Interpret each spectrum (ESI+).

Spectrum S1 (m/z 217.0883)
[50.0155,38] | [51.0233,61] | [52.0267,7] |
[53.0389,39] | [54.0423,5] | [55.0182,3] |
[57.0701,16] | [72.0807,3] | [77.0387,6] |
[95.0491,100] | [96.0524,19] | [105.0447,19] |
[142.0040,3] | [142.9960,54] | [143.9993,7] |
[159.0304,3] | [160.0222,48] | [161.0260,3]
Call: Low-mass fragments fit 95.0491 C6H7O+, 57.0701 C4H9+, 53.0389 C4H5+, 51.0233 C4H3+. tR 624 s.

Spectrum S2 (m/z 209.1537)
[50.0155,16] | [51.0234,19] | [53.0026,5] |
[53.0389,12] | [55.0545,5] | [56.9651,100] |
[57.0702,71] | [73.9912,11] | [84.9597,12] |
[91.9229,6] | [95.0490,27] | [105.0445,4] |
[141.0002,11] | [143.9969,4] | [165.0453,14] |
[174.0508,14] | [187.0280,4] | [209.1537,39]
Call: Best ion formula, uncertain: C13H21O2+. The call may need more than this one scan. tR 624 s.

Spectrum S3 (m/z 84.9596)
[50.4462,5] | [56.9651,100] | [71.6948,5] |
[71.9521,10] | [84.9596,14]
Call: Reads as inorganic or metal-containing ion. A better scan would help confirm this. Confidence 0.78. tR 625 s.

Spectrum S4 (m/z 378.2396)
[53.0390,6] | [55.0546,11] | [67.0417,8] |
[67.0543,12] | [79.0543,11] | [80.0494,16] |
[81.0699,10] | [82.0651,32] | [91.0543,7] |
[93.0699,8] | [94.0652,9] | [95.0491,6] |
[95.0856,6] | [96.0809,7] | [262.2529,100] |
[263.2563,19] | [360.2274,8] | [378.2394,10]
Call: Composition C18H37NO5P+; not identified further. tR 625 s.

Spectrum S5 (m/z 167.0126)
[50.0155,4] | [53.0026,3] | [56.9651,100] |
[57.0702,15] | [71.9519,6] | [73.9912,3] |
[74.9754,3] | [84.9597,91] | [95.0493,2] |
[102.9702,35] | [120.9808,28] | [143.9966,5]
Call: Reads as inorganic or metal-containing ion. Confidence 0.80. tR 625 s.

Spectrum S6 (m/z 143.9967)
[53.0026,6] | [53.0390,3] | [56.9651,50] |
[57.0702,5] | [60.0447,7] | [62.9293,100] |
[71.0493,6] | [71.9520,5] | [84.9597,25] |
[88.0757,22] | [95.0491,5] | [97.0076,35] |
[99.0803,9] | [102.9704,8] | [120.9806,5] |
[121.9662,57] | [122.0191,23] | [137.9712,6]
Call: Reads as inorganic or metal-containing ion. Confidence 0.80. tR 626 s.

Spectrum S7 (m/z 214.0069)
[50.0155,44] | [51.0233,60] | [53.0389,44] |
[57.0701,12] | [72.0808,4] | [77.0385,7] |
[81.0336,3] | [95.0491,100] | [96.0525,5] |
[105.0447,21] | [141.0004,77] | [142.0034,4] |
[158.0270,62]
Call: Not annotated. tR 626 s.

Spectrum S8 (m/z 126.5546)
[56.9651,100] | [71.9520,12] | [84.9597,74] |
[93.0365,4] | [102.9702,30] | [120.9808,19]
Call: Reads as inorganic or metal-containing ion. Confidence 0.80. tR 626 s.

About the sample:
Source: Homo sapiens
Mass spectrometer: Q Exactive
Study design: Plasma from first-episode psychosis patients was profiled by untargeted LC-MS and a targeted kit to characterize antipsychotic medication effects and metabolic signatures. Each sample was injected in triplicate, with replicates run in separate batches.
Clinical group: first episode psychosis
Material: plasma
Data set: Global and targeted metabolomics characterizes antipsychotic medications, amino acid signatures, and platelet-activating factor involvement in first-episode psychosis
